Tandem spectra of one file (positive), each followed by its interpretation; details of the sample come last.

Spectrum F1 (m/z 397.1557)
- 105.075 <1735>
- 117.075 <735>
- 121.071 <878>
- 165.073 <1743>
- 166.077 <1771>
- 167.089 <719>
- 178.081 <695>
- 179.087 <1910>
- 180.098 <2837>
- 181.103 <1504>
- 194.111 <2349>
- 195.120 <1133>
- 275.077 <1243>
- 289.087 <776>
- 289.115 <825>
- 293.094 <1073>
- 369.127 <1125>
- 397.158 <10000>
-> Ion C23H26O4P+, likely [M+H]+ of C23H25O4P; structure open. tR 7.1 min.

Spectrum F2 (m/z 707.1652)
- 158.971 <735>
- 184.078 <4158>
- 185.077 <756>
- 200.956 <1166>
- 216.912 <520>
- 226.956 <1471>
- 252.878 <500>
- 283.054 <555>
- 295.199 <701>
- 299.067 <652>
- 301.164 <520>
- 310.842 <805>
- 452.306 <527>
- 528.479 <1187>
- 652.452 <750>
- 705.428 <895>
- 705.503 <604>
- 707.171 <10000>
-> Likely siloxane background ion. This scan alone may not settle the call. Estimated probability 0.91. tR 8.6 min.

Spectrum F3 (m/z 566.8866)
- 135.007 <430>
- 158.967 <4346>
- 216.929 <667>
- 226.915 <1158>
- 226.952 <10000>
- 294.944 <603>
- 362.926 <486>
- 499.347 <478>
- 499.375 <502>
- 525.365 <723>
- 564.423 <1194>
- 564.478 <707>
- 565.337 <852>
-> Reads as salt cluster ion (C8H8O16Na9+). Estimated probability 0.57. tR 9.3 min.

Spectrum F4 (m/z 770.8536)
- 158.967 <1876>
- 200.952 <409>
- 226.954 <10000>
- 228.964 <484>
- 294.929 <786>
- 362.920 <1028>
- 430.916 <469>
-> Reads as salt cluster ion (C11H7O18F6Na10+). This scan alone may not settle the call. Estimated probability 0.88. tR 10.1 min.

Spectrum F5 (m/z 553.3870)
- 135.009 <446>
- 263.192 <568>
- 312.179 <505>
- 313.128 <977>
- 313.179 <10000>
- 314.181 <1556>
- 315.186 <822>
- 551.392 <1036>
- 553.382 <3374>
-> Composition C30H58NaO5S+; not identified further. Another ion of the same compound would help confirm this. tR 8.8 min.

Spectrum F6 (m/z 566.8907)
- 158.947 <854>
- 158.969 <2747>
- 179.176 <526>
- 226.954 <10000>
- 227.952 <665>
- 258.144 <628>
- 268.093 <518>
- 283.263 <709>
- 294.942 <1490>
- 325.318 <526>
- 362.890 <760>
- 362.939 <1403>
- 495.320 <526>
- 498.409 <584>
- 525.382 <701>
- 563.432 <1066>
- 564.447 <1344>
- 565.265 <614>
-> Likely inorganic or metal-containing ion. This scan alone may not settle the call. Estimated probability 0.65. tR 9.2 min.

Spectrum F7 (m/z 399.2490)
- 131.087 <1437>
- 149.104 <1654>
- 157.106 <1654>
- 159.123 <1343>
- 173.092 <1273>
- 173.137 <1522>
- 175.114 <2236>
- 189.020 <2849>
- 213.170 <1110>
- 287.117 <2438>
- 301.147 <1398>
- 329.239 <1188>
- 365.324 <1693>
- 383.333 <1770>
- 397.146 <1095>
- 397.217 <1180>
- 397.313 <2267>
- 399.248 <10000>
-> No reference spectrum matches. Formula: undetermined. Small ions: 131.087 C10H11+. tR 8.0 min.

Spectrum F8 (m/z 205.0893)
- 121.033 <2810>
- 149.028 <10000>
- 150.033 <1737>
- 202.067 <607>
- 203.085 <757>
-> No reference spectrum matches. Ranked ion formulas (unconfirmed): C9H17O3S+ (score 0.63, explains 70%). Assuming C9H17O3S+: main product ions: 149.028 C5H9O3S+, 121.033 C4H9O2S+. Mass differences fit C4H8 to 149.028. tR 6.3 min.

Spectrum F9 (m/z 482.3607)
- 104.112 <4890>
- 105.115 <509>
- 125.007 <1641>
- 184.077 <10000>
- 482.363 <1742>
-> Composition C24H53NO6P+; not identified further. tR 6.0 min.

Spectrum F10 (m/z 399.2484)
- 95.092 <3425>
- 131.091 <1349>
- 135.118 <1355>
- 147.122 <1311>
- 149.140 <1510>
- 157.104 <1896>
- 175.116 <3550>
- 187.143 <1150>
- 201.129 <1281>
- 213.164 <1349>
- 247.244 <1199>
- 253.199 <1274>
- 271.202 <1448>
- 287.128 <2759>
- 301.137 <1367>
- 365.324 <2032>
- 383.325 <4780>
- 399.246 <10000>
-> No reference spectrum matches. Formula: undetermined. Small ions: 149.140 C5H17N4O+, 135.118 C10H15+. tR 8.0 min.

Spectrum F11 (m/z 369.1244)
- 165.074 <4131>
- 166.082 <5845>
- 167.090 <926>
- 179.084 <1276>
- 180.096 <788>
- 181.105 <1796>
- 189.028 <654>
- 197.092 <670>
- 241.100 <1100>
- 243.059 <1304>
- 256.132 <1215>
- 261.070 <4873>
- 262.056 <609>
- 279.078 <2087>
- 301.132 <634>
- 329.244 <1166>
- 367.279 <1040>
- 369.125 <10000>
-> Composition C21H22O4P+; not identified further. This scan alone may not settle the call. tR 6.7 min.

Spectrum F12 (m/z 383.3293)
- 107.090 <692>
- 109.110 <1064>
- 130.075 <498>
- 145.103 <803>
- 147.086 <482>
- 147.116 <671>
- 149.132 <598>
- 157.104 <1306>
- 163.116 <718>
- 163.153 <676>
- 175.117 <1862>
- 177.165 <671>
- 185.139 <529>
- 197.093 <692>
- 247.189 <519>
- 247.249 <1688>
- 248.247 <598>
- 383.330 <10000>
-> Ion formula probably C27H43O+. tR 9.1 min.

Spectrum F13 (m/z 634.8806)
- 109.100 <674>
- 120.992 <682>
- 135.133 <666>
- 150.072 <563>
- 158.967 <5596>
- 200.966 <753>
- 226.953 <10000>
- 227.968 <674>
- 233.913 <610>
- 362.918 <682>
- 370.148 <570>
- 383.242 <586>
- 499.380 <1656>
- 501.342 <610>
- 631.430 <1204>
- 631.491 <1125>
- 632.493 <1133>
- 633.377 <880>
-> Likely inorganic or metal-containing ion. This scan alone may not settle the call. Estimated probability 0.78. tR 9.3 min.

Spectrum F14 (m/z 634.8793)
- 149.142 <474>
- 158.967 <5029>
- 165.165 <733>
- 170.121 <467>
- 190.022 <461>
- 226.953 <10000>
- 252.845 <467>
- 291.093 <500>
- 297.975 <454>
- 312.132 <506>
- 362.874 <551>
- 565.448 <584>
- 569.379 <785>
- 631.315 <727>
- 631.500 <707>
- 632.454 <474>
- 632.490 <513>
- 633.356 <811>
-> Likely inorganic or metal-containing ion. This scan alone may not settle the call. Estimated probability 0.78. tR 9.4 min.

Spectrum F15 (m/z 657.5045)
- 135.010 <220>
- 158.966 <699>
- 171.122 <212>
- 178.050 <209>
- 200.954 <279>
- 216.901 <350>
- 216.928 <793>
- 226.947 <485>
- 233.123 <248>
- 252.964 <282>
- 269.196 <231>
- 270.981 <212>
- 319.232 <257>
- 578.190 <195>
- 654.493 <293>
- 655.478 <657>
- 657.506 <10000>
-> Ion formula probably C39H70NaO6+. This scan alone may not settle the call. tR 9.7 min.

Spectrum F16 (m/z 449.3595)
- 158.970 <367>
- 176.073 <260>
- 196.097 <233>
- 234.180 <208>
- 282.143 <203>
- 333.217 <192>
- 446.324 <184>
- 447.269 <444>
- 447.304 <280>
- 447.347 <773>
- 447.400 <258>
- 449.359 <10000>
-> Ion formula probably C26H50NaO4+. This scan alone may not settle the call. tR 8.7 min.

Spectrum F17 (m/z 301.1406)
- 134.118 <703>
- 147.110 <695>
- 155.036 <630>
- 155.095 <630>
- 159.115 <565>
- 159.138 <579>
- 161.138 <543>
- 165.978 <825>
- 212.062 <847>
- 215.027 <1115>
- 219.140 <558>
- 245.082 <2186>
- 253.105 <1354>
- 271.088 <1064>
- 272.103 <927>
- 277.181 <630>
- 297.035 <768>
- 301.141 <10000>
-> Ion C16H22NaO4+, likely [M+Na]+ of C16H22O4; structure open. tR 6.3 min.

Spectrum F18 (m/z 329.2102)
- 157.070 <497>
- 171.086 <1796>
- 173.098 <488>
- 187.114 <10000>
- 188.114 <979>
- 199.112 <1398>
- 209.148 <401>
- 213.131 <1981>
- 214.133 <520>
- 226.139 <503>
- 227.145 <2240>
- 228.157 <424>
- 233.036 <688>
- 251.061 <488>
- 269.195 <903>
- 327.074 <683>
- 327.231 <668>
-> Ion formula probably C19H30NaO3+. Another ion of the same compound would help confirm this. Estimated probability 0.52. tR 6.6 min.
Fragment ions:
173.098: C12H13O+
187.114: C13H15O+
227.145: C16H19O+

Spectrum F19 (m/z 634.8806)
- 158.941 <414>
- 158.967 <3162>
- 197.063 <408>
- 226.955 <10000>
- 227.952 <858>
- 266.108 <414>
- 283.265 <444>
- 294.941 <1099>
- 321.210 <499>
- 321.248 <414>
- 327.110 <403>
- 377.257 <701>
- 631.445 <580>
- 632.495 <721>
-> Likely inorganic or metal-containing ion. Estimated probability 0.80. tR 9.5 min.

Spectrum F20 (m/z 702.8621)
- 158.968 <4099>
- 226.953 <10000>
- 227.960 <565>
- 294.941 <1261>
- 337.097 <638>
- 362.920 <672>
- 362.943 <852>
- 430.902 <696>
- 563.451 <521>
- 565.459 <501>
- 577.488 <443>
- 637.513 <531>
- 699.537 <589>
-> Reads as salt cluster ion (C10O10F15Na6+). Estimated probability 0.64. tR 9.9 min.

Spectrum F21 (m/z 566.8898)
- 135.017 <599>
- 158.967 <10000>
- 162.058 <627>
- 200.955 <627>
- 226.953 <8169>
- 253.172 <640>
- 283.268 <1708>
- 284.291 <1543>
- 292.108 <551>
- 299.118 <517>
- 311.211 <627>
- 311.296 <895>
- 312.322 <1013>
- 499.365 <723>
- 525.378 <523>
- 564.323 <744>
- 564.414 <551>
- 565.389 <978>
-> Reads as salt cluster ion (C8O8F12Na5+). This scan alone may not settle the call. Estimated probability 0.57. tR 9.4 min.

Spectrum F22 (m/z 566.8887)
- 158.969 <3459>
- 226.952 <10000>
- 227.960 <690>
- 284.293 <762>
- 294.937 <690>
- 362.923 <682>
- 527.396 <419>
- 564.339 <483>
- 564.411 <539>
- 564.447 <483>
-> Reads as salt cluster ion (C8O8F12Na5+). Estimated probability 0.86. tR 9.5 min.

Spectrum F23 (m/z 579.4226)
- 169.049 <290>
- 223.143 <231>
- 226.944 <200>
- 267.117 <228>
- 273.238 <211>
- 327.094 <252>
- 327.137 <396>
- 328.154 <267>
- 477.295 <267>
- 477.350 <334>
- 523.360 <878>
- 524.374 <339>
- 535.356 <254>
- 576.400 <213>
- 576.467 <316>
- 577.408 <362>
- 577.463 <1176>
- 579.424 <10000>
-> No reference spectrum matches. Formula: undetermined. Mass differences fit C4H8 to 523.360. tR 9.3 min.

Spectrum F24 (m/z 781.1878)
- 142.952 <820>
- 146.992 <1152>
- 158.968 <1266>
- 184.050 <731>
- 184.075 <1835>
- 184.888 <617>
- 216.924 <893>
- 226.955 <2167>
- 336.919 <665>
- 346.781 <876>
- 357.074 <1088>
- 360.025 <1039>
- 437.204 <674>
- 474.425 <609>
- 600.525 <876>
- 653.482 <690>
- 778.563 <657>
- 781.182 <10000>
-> Likely siloxane background ion. This scan alone may not settle the call. Estimated probability 0.93. tR 8.9 min.

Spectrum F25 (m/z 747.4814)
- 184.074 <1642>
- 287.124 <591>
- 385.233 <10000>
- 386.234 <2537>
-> Composition C44H68NaO8+; not identified further. tR 7.8 min.

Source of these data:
Source given for the study: animalia
MS platform: maXis
Preparation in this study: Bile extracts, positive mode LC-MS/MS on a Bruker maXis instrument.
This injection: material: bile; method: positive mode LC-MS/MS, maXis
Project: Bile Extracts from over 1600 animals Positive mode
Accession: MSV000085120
